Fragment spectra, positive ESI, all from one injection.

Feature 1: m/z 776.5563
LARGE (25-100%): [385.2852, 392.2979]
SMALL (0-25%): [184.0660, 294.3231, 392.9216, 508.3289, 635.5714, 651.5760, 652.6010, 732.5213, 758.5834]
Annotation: Best ion formula, uncertain: C45H79NO7P+. RT 21.5 min.

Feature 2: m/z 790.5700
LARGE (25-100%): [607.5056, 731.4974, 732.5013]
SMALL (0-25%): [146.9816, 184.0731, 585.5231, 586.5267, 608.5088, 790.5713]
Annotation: Likely formula C44H82NO7P ([M+Na]+, ion C44H82NNaO7P+). (p = 0.73). RT 20.0 min.
Peak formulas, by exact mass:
  m/z 146.9816 C2H5NaO4P+
  m/z 585.5231 C39H69O3+
  m/z 731.4974 C41H73NaO7P+ (loss of C3H9N)
  m/z 790.5713 C44H82NNaO7P+ (precursor)

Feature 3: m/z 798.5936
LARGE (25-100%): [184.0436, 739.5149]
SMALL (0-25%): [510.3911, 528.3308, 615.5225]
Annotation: Best ion formula, uncertain: C45H85NO8P+. A better scan would help confirm this. RT 20.6 min.

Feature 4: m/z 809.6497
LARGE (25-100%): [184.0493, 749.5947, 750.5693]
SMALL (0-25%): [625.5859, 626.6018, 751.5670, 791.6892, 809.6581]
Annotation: Tentatively the lipid SM 42:4;O2 (C47H89N2O6P, [M+H]+). A better scan would help confirm this. (p = 0.68). RT 21.2 min.
Peak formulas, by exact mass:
  m/z 749.5947 C44H82N2O5P+ (loss of C3H8O)
  m/z 809.6581 C47H90N2O6P+ (precursor)

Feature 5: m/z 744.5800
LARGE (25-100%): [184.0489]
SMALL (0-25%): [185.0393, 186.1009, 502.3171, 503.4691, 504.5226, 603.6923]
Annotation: Best ion formula, uncertain: C42H81NO7P+. The selected precursor is its M+2 isotope peak. (p = 0.55). RT 20.1 min.

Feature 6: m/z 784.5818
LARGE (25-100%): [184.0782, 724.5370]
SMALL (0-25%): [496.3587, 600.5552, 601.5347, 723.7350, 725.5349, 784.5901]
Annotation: Best ion formula, uncertain: C44H83NO8P+. Much of the strong signal is not assigned to this ion. RT 20.3 min.

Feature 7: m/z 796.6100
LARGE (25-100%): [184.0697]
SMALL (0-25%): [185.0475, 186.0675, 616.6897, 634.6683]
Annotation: Best ion formula, uncertain: C46H85NO7P+. The selected precursor is its M+2 isotope peak. RT 20.2 min.

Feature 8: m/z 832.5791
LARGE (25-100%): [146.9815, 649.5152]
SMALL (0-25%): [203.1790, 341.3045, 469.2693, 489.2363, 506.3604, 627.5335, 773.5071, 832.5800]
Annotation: Tentatively the lipid PC 38:4 (C46H84NO8P, [M+Na]+). (p = 0.50). RT 20.7 min.
Peak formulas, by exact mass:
  m/z 146.9815 C2H5NaO4P+
  m/z 341.3045 C21H41O3+
  m/z 489.2363 C25H39NaO6P+
  m/z 773.5071 C43H75NaO8P+ (loss of C3H9N)
  m/z 832.5800 C46H84NNaO8P+ (precursor)

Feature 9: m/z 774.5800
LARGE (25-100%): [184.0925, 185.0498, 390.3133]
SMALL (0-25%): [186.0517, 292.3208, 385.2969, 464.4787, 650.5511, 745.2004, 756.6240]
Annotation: Best ion formula, uncertain: C46H81NO6P+. A better scan would help confirm this. RT 20.0 min.

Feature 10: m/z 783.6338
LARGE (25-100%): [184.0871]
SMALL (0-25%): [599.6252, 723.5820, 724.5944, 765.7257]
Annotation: Probably SM 40:3;O2, C45H87N2O6P, as [M+H]+. A better scan would help confirm this. (p = 0.86). RT 20.8 min.

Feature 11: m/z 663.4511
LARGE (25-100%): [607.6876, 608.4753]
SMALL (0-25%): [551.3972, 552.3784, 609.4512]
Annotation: The ion is C42H64O4P+. A better scan would help confirm this. RT 21.2 min.

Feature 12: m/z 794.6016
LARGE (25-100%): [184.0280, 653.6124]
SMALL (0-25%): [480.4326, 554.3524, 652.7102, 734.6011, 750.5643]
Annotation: Best ion formula, uncertain: C46H85NO7P+. (p = 0.79). RT 21.1 min.
Peak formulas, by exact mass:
  m/z 184.0280 C8H9O3P+•

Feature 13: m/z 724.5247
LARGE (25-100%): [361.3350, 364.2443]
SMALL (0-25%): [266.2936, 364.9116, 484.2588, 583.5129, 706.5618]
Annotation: Best ion formula, uncertain: C41H75NO7P+. A better scan would help confirm this. RT 20.2 min.

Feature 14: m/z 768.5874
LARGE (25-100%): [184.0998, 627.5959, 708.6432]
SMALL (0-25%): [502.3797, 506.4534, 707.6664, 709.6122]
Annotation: Probably PC 36:2, C44H84NO8P, as [M+H-H2O]+. (p = 0.76). RT 20.2 min.

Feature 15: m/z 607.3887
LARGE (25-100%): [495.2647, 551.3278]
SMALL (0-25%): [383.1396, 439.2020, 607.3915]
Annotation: Likely formula C38H55O4P ([M+H]+, ion C38H56O4P+). (p = 0.88). RT 21.3 min.
Peak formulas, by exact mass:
  m/z 439.2020 C26H32O4P+ (loss of C12H24)
  m/z 495.2647 C30H40O4P+ (loss of C8H16)
  m/z 551.3278 C34H48O4P+ (loss of C4H8)
  m/z 607.3915 C38H56O4P+ (precursor)
Chance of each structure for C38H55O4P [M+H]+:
  0.16 CC(C)(C)c1ccc(OP(=O)(Oc2ccc(C(C)(C)C)cc2C(C)(C)C)Oc2ccc(C(C)(C)C)cc2C(C)(C)C)cc1 (in silico)
  0.04 (2-tert-butylphenyl) bis(2,4-ditert-butylphenyl) phosphate, CC(C)(C)c1ccc(OP(=O)(Oc2ccccc2C(C)(C)C)Oc2ccc(C(C)(C)C)cc2C(C)(C)C)c(C(C)(C)C)c1
  0.80 not listed

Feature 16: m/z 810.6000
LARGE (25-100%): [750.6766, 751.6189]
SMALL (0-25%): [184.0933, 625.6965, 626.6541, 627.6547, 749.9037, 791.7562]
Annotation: Best ion formula, uncertain: C46H85NO8P+. Much of the strong signal is not assigned to this ion. RT 21.0 min.

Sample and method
Species: Homo sapiens
MS platform: LTQ Velos ETD
Material: blood plasma
Method: LC-MS/MS lipidomics, positive mode
Title: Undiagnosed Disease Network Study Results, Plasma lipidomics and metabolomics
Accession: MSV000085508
